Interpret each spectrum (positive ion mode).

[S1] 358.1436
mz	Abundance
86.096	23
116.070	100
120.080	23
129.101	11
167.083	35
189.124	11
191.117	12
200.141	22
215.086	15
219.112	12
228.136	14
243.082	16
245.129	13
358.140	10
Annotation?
Ion C15H24N3O5S+, likely [M+H]+ of C15H23N3O5S; structure open. This scan alone may not settle the call. Estimated probability 0.84. Elutes at 2.5 min.
Peaks:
  358.140 C15H24N3O5S+ precursor
  243.082 C10H15N2O3S+ (loss of C5H9NO2)
  219.112 C12H15N2O2+ (loss of C3H9NO3S)
  215.086 C9H15N2O2S+ (loss of C6H9NO3)
  191.117 C11H15N2O+ (loss of C4H9NO4S)
  189.124 C8H17N2O3+ (loss of C7H7NO2S)
  129.101 C6H13N2O+
  120.080 C8H10N+
  116.070 C5H10NO2+
  86.096 C5H12N+
Ranked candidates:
  CSCCC(NC(=O)C1CCC(=O)N1)C(=O)N1CCCC1C(=O)O as [M+H]+ (in silico) (17%)
  Glu-Met-Pro, CSCCC(NC(=O)C(N)CCC(=O)O)C(=O)N1CCCC1C(=O)O as [M+H-H2O]+ (4%)
  other (79%)

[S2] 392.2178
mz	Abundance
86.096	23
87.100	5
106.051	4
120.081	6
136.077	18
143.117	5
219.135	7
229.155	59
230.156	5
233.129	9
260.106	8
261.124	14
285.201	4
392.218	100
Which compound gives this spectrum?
[M+H]+ of C20H29N3O5; a weak lead is Tyr-Pro-Ile, CCC(C)C(NC(=O)C1CCCN1C(=O)C(N)Cc1ccc(O)cc1)C(=O)O or something close to it. Estimated probability 0.50. Elutes at 2.5 min.
Peaks:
  392.218 C20H30N3O5+ precursor
  261.124 C14H17N2O3+ (loss of C6H13NO2)
  260.106 C18H14NO+ (loss of C2H16N2O4)
  233.129 C13H17N2O2+ (loss of C7H13NO3)
  229.155 C11H21N2O3+ (loss of C9H9NO2)
  219.135 C9H19N2O4+ (loss of C11H11NO)
  143.117 C7H15N2O+
  136.077 C8H10NO+
  120.081 C8H10N+
  106.051 C3H8NO3+
  86.096 C5H12N+
Ranked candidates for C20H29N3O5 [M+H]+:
  Tyr-Pro-Ile, CCC(C)C(NC(=O)C1CCCN1C(=O)C(N)Cc1ccc(O)cc1)C(=O)O (7%)
  Tyr-Pro-Leu, CC(C)CC(NC(=O)C1CCCN1C(=O)C(N)Cc1ccc(O)cc1)C(=O)O (4%)
  other (89%)

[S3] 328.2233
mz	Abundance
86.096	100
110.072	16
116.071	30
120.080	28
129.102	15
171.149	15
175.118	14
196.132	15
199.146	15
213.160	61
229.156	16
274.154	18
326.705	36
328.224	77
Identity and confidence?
Ion C16H30N3O4+, likely [M+H]+ of C16H29N3O4; structure open. This scan alone may not settle the call. Estimated probability 0.93. Elutes at 2.5 min.
Peaks:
  328.224 C16H30N3O4+ precursor
  229.156 C11H21N2O3+ (loss of C5H9NO)
  213.160 C11H21N2O2+ (loss of C5H9NO2)
  199.146 C10H19N2O2+ (loss of C6H11NO2)
  196.132 C11H18NO2+ (loss of C5H12N2O2)
  171.149 C9H19N2O+ (loss of C7H11NO3)
  129.102 C6H13N2O+ (loss of C10H17NO3)
  120.080 C8H10N+
  116.071 C5H10NO2+
  86.096 C5H12N+

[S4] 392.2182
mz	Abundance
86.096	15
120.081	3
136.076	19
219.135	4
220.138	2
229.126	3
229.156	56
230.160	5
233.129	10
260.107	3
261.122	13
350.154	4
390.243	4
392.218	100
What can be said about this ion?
[M+H]+ of C20H29N3O5; a weak lead is Tyr-Pro-Ile, CCC(C)C(NC(=O)C1CCCN1C(=O)C(N)Cc1ccc(O)cc1)C(=O)O or something close to it. Estimated probability 0.51. Elutes at 2.5 min.
Peaks:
  392.218 C20H30N3O5+ precursor
  261.122 C14H17N2O3+ (loss of C6H13NO2)
  260.107 C18H14NO+ (loss of C2H16N2O4)
  233.129 C13H17N2O2+ (loss of C7H13NO3)
  229.156 C11H21N2O3+ (loss of C9H9NO2)
  219.135 C9H19N2O4+ (loss of C11H11NO)
  136.076 C8H10NO+
  120.081 C8H10N+
  86.096 C5H12N+
Ranked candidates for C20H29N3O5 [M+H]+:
  Tyr-Pro-Ile, CCC(C)C(NC(=O)C1CCCN1C(=O)C(N)Cc1ccc(O)cc1)C(=O)O (7%)
  Tyr-Pro-Leu, CC(C)CC(NC(=O)C1CCCN1C(=O)C(N)Cc1ccc(O)cc1)C(=O)O (4%)
  other (89%)

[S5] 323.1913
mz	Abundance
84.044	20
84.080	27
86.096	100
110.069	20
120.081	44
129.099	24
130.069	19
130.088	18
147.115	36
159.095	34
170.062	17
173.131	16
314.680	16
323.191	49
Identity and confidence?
Fragments with one fitting formula: 86.096 C5H12N+, 84.080 C5H10N+. Elutes at 2.5 min.

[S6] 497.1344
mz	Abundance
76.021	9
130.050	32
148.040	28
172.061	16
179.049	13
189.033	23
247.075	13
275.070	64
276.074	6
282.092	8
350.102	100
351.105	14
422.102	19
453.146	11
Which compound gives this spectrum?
Ion C20H25N4O9S+, likely [M+H]+ of C20H24N4O9S; structure open. Estimated probability 0.81. Elutes at 2.6 min.
Peaks:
  453.146 C19H25N4O7S+ (loss of CO2)
  422.102 C18H20N3O7S+ (loss of C2H5NO2)
  172.061 C7H10NO4+
  148.040 C8H6NO2+
  130.050 C5H8NO3+
  76.021 C2H6NS+

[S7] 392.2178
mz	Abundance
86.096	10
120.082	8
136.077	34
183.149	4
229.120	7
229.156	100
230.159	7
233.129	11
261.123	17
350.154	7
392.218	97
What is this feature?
[M+H]+ of C20H29N3O5; a weak lead is Tyr-Pro-Ile, CCC(C)C(NC(=O)C1CCCN1C(=O)C(N)Cc1ccc(O)cc1)C(=O)O or something close to it. Estimated probability 0.52. Elutes at 2.6 min.
Peaks:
  392.218 C20H30N3O5+ precursor
  261.123 C14H17N2O3+ (loss of C6H13NO2)
  233.129 C13H17N2O2+ (loss of C7H13NO3)
  229.156 C11H21N2O3+ (loss of C9H9NO2)
  183.149 C10H19N2O+
  136.077 C8H10NO+
  120.082 C8H10N+
  86.096 C5H12N+
Ranked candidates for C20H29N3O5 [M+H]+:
  Tyr-Pro-Ile, CCC(C)C(NC(=O)C1CCCN1C(=O)C(N)Cc1ccc(O)cc1)C(=O)O (10%)
  other (90%)

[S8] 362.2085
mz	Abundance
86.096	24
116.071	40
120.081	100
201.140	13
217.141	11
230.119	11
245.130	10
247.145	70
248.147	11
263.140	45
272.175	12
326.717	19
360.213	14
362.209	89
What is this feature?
[M+H]+ of C19H27N3O4; a weak lead is Val-Phe-Pro, CC(C)C(N)C(=O)NC(Cc1ccccc1)C(=O)N1CCCC1C(=O)O or something close to it. Estimated probability 0.51. Elutes at 2.6 min.
Peaks:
  362.209 C19H28N3O4+ precursor
  272.175 C16H22N3O+ (loss of C3H6O3)
  263.140 C14H19N2O3+ (loss of C5H9NO)
  247.145 C14H19N2O2+ (loss of C5H9NO2)
  245.130 C14H17N2O2+ (loss of C5H11NO2)
  230.119 C14H16NO2+ (loss of C5H12N2O2)
  201.140 C13H17N2+ (loss of C6H11NO4)
  120.081 C8H10N+
  116.071 C5H10NO2+
  86.096 C5H12N+

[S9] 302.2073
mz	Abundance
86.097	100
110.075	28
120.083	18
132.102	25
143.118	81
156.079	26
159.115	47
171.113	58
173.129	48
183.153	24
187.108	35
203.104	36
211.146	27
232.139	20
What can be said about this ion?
Ion C14H28N3O4+, likely [M+H]+ of C14H27N3O4; structure open. This scan alone may not settle the call. Estimated probability 0.90. Elutes at 2.6 min.
Peaks:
  211.146 C11H19N2O2+ (loss of C3H9NO2)
  187.108 C8H15N2O3+ (loss of C6H13NO)
  173.129 C8H17N2O2+ (loss of C6H11NO2)
  171.113 C8H15N2O2+ (loss of C6H13NO2)
  159.115 C12H15+ (loss of C2H13N3O4)
  143.118 C7H15N2O+ (loss of C7H13NO3)
  132.102 C6H14NO2+ (loss of C8H14N2O2)
  86.097 C5H12N+
Ranked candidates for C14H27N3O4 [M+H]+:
  Ala-Leu-Val, CC(C)CC(NC(=O)C(C)N)C(=O)NC(C(=O)O)C(C)C (16%)
  Ala-Ile-Val, CCC(C)C(NC(=O)C(C)N)C(=O)NC(C(=O)O)C(C)C (8%)
  Ala-Val-Leu, CC(C)CC(NC(=O)C(NC(=O)C(C)N)C(C)C)C(=O)O (3%)
  other (73%)

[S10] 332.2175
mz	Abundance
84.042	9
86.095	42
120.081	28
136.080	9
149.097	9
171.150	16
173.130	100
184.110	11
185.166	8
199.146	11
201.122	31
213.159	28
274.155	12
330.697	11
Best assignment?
Ion C15H30N3O5+, likely [M+H]+ of C15H29N3O5; structure open. This scan alone may not settle the call. Estimated probability 0.92. Elutes at 2.6 min.
Peaks:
  213.159 C11H21N2O2+ (loss of C4H9NO3)
  201.122 C9H17N2O3+ (loss of C6H13NO2)
  199.146 C10H19N2O2+ (loss of C5H11NO3)
  185.166 C10H21N2O+ (loss of C5H9NO4)
  173.130 C8H17N2O2+ (loss of C7H13NO3)
  171.150 C9H19N2O+ (loss of C6H11NO4)
  149.097 C10H13O+ (loss of C5H17N3O4)
  120.081 C8H10N+
  86.095 C5H12N+

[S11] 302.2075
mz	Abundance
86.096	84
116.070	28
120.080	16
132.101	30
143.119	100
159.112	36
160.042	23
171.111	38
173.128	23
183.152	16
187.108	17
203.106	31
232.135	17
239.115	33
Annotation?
Ion C14H28N3O4+, likely [M+H]+ of C14H27N3O4; structure open. This scan alone may not settle the call. Estimated probability 0.89. Elutes at 2.6 min.
Peaks:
  187.108 C8H15N2O3+ (loss of C6H13NO)
  173.128 C8H17N2O2+ (loss of C6H11NO2)
  159.112 C7H15N2O2+ (loss of C7H13NO2)
  143.119 C7H15N2O+ (loss of C7H13NO3)
  132.101 C6H14NO2+ (loss of C8H14N2O2)
  120.080 C8H10N+ (loss of C6H18N2O4)
  116.070 C5H10NO2+ (loss of C9H18N2O2)
  86.096 C5H12N+
Ranked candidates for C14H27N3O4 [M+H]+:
  Ala-Leu-Val, CC(C)CC(NC(=O)C(C)N)C(=O)NC(C(=O)O)C(C)C (15%)
  Ala-Ile-Val, CCC(C)C(NC(=O)C(C)N)C(=O)NC(C(=O)O)C(C)C (8%)
  Ala-Val-Leu, CC(C)CC(NC(=O)C(NC(=O)C(C)N)C(C)C)C(=O)O (3%)
  other (74%)

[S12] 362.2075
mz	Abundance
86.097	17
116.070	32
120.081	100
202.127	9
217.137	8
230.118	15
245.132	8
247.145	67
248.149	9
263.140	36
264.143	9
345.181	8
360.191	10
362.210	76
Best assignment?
[M+H]+ of C19H27N3O4; a weak lead is Val-Phe-Pro, CC(C)C(N)C(=O)NC(Cc1ccccc1)C(=O)N1CCCC1C(=O)O or something close to it. Class: Carboxylic acids and derivatives. Estimated probability 0.51. Elutes at 2.6 min.
Peaks:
  362.210 C19H28N3O4+ precursor
  345.181 C19H25N2O4+ (loss of NH3)
  263.140 C14H19N2O3+ (loss of C5H9NO)
  247.145 C14H19N2O2+ (loss of C5H9NO2)
  230.118 C14H16NO2+ (loss of C5H12N2O2)
  120.081 C8H10N+
  116.070 C5H10NO2+
  86.097 C5H12N+

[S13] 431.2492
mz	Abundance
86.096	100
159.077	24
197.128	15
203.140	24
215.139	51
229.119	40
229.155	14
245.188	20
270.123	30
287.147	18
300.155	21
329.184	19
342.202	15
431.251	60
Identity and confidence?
Ion C19H35N4O7+, likely [M+H]+ of C19H34N4O7; structure open. This scan alone may not settle the call. Estimated probability 0.92. Elutes at 2.6 min.
Peaks:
  431.251 C19H35N4O7+ precursor
  342.202 C16H28N3O5+ (loss of C3H7NO2)
  329.184 C14H25N4O5+ (loss of C5H10O2)
  300.155 C13H22N3O5+ (loss of C6H13NO2)
  287.147 C14H23O6+ (loss of C5H12N4O)
  229.155 C11H21N2O3+
  229.119 C10H17N2O4+
  215.139 C10H19N2O3+
  203.140 C9H19N2O3+
  197.128 C10H17N2O2+
  159.077 C6H11N2O3+
  86.096 C5H12N+

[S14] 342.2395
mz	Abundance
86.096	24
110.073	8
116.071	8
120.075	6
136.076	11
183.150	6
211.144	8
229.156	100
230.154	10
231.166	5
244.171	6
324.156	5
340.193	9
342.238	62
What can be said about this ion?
Likely diprotin A, CCC(C)C(N)C(=O)N1CCCC1C(=O)NC(C(=O)O)C(C)CC or a close isomer (C17H31N3O4, [M+H]+). Estimated probability 0.89. Elutes at 2.6 min.
Peaks:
  342.238 C17H32N3O4+ precursor
  244.171 C16H22NO+ (loss of CH10N2O3)
  230.154 C15H20NO+ (loss of C2H12N2O3)
  229.156 C11H21N2O3+ (loss of C6H11NO)
  211.144 C11H19N2O2+ (loss of C6H13NO2)
  183.150 C10H19N2O+ (loss of C7H13NO3)
  136.076 C8H10NO+
  120.075 C3H10N3O2+
  116.071 C5H10NO2+
  86.096 C5H12N+
Ranked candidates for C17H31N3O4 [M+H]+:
  diprotin A, CCC(C)C(N)C(=O)N1CCCC1C(=O)NC(C(=O)O)C(C)CC (31%)
  Leu-Pro-Ile, CCC(C)C(NC(=O)C1CCCN1C(=O)C(N)CC(C)C)C(=O)O (6%)
  Ile-Pro-Leu, CCC(C)C(N)C(=O)N1CCCC1C(=O)NC(CC(C)C)C(=O)O (4%)
  Leu-Pro-Leu, CC(C)CC(N)C(=O)N1CCCC1C(=O)NC(CC(C)C)C(=O)O (3%)
  other (56%)

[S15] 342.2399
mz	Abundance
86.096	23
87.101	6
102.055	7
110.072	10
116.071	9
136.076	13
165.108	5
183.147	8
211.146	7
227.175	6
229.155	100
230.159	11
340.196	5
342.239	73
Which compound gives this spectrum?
Likely diprotin A, CCC(C)C(N)C(=O)N1CCCC1C(=O)NC(C(=O)O)C(C)CC or a close isomer (C17H31N3O4, [M+H]+). Estimated probability 0.89. Elutes at 2.6 min.
Peaks:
  342.239 C17H32N3O4+ precursor
  229.155 C11H21N2O3+ (loss of C6H11NO)
  227.175 C12H23N2O2+ (loss of C5H9NO2)
  136.076 C8H10NO+
  116.071 C5H10NO2+
  110.072 C5H8N3+
  102.055 C4H8NO2+
  86.096 C5H12N+
Ranked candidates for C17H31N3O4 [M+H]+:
  diprotin A, CCC(C)C(N)C(=O)N1CCCC1C(=O)NC(C(=O)O)C(C)CC (31%)
  Leu-Pro-Ile, CCC(C)C(NC(=O)C1CCCN1C(=O)C(N)CC(C)C)C(=O)O (6%)
  Ile-Pro-Leu, CCC(C)C(N)C(=O)N1CCCC1C(=O)NC(CC(C)C)C(=O)O (4%)
  Leu-Pro-Leu, CC(C)CC(N)C(=O)N1CCCC1C(=O)NC(CC(C)C)C(=O)O (3%)
  other (56%)

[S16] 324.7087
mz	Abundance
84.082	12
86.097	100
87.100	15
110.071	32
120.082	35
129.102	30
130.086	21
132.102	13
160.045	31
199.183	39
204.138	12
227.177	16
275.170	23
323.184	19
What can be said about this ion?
Fragments with one fitting formula: 86.097 C5H12N+, 84.082 C5H10N+. Elutes at 2.7 min.

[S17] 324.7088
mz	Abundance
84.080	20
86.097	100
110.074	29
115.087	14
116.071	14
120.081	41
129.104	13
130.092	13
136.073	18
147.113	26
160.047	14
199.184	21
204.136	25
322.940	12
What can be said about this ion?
Fragments with one fitting formula: 116.071 C5H10NO2+, 115.087 C5H11N2O+, 86.097 C5H12N+, 84.080 C5H10N+. Elutes at 2.7 min.

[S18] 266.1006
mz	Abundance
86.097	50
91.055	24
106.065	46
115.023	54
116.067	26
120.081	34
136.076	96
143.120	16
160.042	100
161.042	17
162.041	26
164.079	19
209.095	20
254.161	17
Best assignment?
Best ion formula, uncertain: C11H17NNaO5+. Another ion of the same compound would help confirm this. Estimated probability 0.75. Elutes at 2.7 min.
Peaks:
  162.041 C5H8NO5+ (loss of C6H9Na)
  161.042 C4H10NaO5+ (loss of C7H7N)
  136.076 C8H10NO+ (loss of C3H7NaO4)
  120.081 C8H10N+ (loss of C3H7NaO5)
  106.065 C7H8N+ (loss of C4H9NaO5)
  91.055 C7H7+ (loss of C4H10NNaO5)
  86.097 C5H12N+ (loss of C6H5NaO5)

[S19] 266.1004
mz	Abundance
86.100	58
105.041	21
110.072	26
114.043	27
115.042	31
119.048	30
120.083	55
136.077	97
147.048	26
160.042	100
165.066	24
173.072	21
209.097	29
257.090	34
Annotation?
Best ion formula, uncertain: C11H17NNaO5+. Another ion of the same compound would help confirm this. Much of the strong signal is not assigned to this ion. Elutes at 2.7 min.

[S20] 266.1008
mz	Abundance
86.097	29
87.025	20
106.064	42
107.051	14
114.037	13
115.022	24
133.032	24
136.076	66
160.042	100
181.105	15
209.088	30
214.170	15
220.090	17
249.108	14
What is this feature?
Best ion formula, uncertain: C11H17NNaO5+. Another ion of the same compound would help confirm this. Much of the strong signal is not assigned to this ion. Elutes at 2.8 min.

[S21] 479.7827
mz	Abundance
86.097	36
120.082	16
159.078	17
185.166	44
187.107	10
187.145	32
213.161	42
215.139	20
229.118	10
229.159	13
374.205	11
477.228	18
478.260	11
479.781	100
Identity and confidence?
Fragments with one fitting formula: 86.097 C5H12N+. Elutes at 2.8 min.

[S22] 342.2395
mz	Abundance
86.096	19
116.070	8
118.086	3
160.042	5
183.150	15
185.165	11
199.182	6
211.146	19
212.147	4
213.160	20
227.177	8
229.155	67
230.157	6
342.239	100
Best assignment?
[M+H]+ of C17H31N3O4; a weak lead is diprotin A, CCC(C)C(N)C(=O)N1CCCC1C(=O)NC(C(=O)O)C(C)CC or something close to it. Estimated probability 0.61. Elutes at 2.8 min.
Peaks:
  342.239 C17H32N3O4+ precursor
  229.155 C11H21N2O3+ (loss of C6H11NO)
  227.177 C12H23N2O2+ (loss of C5H9NO2)
  213.160 C11H21N2O2+ (loss of C6H11NO2)
  211.146 C16H19+ (loss of CH13N3O4)
  199.182 C11H23N2O+ (loss of C6H9NO3)
  185.165 C10H21N2O+ (loss of C7H11NO3)
  183.150 C10H19N2O+ (loss of C7H13NO3)
  118.086 C5H12NO2+
  116.070 C5H10NO2+
  86.096 C5H12N+
Ranked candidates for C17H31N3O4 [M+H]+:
  diprotin A, CCC(C)C(N)C(=O)N1CCCC1C(=O)NC(C(=O)O)C(C)CC (16%)
  other (84%)

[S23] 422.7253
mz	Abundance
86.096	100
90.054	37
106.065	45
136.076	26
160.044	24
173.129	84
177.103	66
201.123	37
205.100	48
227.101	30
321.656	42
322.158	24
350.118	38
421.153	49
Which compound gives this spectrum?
Fragments with one fitting formula: 90.054 C3H8NO2+, 86.096 C5H12N+. Elutes at 2.8 min.

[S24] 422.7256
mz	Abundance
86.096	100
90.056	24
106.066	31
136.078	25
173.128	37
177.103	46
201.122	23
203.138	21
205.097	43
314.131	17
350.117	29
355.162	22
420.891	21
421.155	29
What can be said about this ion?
Fragments with one fitting formula: 90.056 C3H8NO2+, 86.096 C5H12N+. Elutes at 2.8 min.

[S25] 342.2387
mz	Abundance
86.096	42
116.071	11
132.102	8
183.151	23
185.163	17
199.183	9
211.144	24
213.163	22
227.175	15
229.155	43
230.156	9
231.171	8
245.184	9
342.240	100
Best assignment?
[M+H]+ of C17H31N3O4; a weak lead is diprotin A, CCC(C)C(N)C(=O)N1CCCC1C(=O)NC(C(=O)O)C(C)CC or something close to it. Class: Carboxylic acids and derivatives. Estimated probability 0.59. Elutes at 2.8 min.
Peaks:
  342.240 C17H32N3O4+ precursor
  245.184 C12H25N2O3+ (loss of C5H7NO)
  231.171 C11H23N2O3+ (loss of C6H9NO)
  229.155 C11H21N2O3+ (loss of C6H11NO)
  227.175 C12H23N2O2+ (loss of C5H9NO2)
  213.163 C16H21+ (loss of CH11N3O4)
  211.144 C11H19N2O2+ (loss of C6H13NO2)
  185.163 C10H21N2O+ (loss of C7H11NO3)
  183.151 C10H19N2O+ (loss of C7H13NO3)
  132.102 C6H14NO2+
  116.071 C5H10NO2+
  86.096 C5H12N+
Ranked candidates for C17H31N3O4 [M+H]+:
  diprotin A, CCC(C)C(N)C(=O)N1CCCC1C(=O)NC(C(=O)O)C(C)CC (15%)
  other (85%)

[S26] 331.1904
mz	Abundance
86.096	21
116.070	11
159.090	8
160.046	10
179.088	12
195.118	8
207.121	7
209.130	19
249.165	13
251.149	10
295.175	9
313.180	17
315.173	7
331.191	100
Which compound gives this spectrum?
Precursor loses H2O to 313.180. Fragments with one fitting formula: 116.070 C5H10NO2+, 86.096 C5H12N+. Elutes at 2.8 min.

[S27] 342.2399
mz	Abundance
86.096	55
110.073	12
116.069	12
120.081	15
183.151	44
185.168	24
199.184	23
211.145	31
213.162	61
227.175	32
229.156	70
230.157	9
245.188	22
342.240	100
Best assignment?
[M+H]+ of C17H31N3O4; a weak lead is diprotin A, CCC(C)C(N)C(=O)N1CCCC1C(=O)NC(C(=O)O)C(C)CC or something close to it. Estimated probability 0.59. Elutes at 2.8 min.
Peaks:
  342.240 C17H32N3O4+ precursor
  245.188 C12H25N2O3+ (loss of C5H7NO)
  229.156 C11H21N2O3+ (loss of C6H11NO)
  227.175 C12H23N2O2+ (loss of C5H9NO2)
  213.162 C16H21+ (loss of CH11N3O4)
  211.145 C11H19N2O2+ (loss of C6H13NO2)
  183.151 C10H19N2O+ (loss of C7H13NO3)
  120.081 C8H10N+
  116.069 C5H10NO2+
  86.096 C5H12N+
Ranked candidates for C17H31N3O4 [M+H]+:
  diprotin A, CCC(C)C(N)C(=O)N1CCCC1C(=O)NC(C(=O)O)C(C)CC (15%)
  other (85%)

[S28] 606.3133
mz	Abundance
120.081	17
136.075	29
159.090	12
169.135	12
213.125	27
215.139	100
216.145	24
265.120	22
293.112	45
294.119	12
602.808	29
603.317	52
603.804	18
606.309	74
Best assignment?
Ion C29H44N5O9+, likely [M+H]+ of C29H43N5O9; structure open. This scan alone may not settle the call. Estimated probability 0.92. Elutes at 2.9 min.
Peaks:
  606.309 C29H44N5O9+ precursor
  293.112 C14H17N2O5+
  215.139 C10H19N2O3+
  169.135 C9H17N2O+
  159.090 C10H11N2+
  136.075 C8H10NO+
  120.081 C8H10N+
Ranked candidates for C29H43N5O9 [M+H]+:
  CC(C)C(NC(=O)C1CCCN1C(=O)C(NC(=O)C(CCC(=O)O)NC(=O)C(N)Cc1ccc(O)cc1)C(C)C)C(=O)O (in silico) (16%)
  other (84%)

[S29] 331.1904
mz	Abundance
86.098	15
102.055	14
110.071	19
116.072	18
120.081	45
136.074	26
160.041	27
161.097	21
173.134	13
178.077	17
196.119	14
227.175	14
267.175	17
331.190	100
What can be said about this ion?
Precursor loses CH2O2 + H2O to 267.175. Fragments with one fitting formula: 120.081 C8H10N+, 116.072 C5H10NO2+, 102.055 C4H8NO2+, 86.098 C5H12N+. Elutes at 2.9 min.

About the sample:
Sample origin: Mus musculus
MS platform: maXis
Study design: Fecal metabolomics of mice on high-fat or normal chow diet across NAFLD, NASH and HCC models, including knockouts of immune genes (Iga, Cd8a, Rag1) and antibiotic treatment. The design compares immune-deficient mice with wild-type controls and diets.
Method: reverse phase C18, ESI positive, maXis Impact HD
Time: 11 months
Treatment: high-fat diet
Health: NASH, obesity, HCC,CD8KO, ABX
Strain: C57Bl/6
Genotype: Cd8a knockout
Extract: ethanol-water (9:1)
Antibiotics: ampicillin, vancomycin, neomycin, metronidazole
Material: feces
Title: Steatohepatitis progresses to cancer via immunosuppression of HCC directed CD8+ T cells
